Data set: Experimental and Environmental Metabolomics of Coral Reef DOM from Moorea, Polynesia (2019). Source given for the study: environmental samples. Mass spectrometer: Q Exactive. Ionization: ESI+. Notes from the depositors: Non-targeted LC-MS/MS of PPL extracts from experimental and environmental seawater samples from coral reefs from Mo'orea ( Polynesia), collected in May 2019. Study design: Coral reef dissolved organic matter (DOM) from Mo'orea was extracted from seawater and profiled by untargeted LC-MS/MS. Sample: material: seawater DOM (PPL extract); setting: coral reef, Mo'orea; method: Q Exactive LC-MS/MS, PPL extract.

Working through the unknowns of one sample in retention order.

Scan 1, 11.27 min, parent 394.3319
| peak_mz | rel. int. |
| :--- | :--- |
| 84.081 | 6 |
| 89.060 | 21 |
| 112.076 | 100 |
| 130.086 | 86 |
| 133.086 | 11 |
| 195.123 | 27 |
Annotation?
C24H44NO3+; most likely C24H43NO3 as [M+H]+. No structure assigned.
Peak assignments: 84.081 C5H10N+ | 112.076 C6H10NO+ | 130.086 C6H12NO2+

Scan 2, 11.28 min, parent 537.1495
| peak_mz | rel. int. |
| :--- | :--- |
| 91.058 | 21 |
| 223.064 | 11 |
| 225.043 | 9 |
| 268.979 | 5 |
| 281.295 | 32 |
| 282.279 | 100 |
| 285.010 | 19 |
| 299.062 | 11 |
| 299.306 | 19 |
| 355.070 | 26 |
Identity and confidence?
Reads as siloxane background ion.

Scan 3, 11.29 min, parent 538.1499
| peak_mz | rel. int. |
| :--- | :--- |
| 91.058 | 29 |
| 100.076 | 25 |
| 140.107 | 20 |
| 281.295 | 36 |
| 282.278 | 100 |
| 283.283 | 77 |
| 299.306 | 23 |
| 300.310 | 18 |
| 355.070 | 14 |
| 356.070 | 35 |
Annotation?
Small ions: 140.107 C8H14NO+, 100.076 C5H10NO+.

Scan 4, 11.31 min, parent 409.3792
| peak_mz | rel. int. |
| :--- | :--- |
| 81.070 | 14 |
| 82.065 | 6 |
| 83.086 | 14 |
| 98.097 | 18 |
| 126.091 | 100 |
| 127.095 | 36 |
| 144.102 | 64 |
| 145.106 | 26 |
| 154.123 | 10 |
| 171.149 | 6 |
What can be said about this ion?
C25H49N2O2+; most likely C25H48N2O2 as [M+H]+. No structure assigned. A better scan would help confirm this.
Peak assignments: 81.070 C6H9+ | 82.065 C5H8N+ | 83.086 C6H11+ | 98.097 C6H12N+ | 126.091 C7H12NO+ | 144.102 C7H14NO2+ | 154.123 C9H16NO+ | 171.149 C9H19N2O+

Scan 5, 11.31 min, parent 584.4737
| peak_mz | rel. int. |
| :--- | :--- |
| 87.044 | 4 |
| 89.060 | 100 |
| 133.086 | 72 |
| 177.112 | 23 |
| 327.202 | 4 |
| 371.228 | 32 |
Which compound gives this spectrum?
[M+NH4]+ of C30H62O9; a weak lead is CCCCCCCCCCCCCCOCCOCCOCCOCCOCCOCCOCCOCCO or something close to it. Likely class: Organooxygen compounds.
Peak assignments: 87.044 C4H7O2+ | 89.060 C4H9O2+ | 133.086 C6H13O3+ | 177.112 C8H17O4+ | 327.202 C14H31O8+ | 371.228 C16H35O9+
Candidates for C30H62O9 [M+NH4]+, with the chance of each: CCCCCCCCCCCCCCOCCOCCOCCOCCOCCOCCOCCOCCO (0.60) | not listed (0.40)

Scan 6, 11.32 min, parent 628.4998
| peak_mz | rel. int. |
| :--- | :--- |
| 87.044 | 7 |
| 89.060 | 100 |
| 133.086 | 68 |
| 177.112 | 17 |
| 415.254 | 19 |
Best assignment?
[M+NH4]+ of C32H66O10; a weak lead is CCCCCCCCCCCCCCOCCOCCOCCOCCOCCOCCOCCOCCOCCO or something close to it. Likely class: Organooxygen compounds.
Peak assignments: 87.044 C4H7O2+ | 89.060 C4H9O2+ | 133.086 C6H13O3+ | 177.112 C8H17O4+ | 415.254 C18H39O10+
Candidates for C32H66O10 [M+NH4]+, with the chance of each: CCCCCCCCCCCCCCOCCOCCOCCOCCOCCOCCOCCOCCOCCO (0.66) | not listed (0.34)

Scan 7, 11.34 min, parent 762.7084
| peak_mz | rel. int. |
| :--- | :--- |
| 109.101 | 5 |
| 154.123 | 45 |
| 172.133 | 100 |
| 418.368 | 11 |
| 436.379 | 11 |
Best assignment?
Small ions: 172.133 C9H18NO2+, 154.123 C9H16NO+, 109.101 C8H13+.

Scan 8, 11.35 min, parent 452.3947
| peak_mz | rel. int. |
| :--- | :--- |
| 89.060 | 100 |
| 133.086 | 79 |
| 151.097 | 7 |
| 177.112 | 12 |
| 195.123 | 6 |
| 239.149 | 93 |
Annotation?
Likely CCCCCCCCCCCCCCOCCOCCOCCOCCOCCO or a close isomer (C24H50O6, [M+NH4]+). Likely class: Organooxygen compounds.
Peak assignments: 151.097 C6H15O4+ | 195.123 C8H19O5+ | 239.149 C10H23O6+
Candidates for C24H50O6 [M+NH4]+, with the chance of each: CCCCCCCCCCCCCCOCCOCCOCCOCCOCCO (0.75) | not listed (0.25)
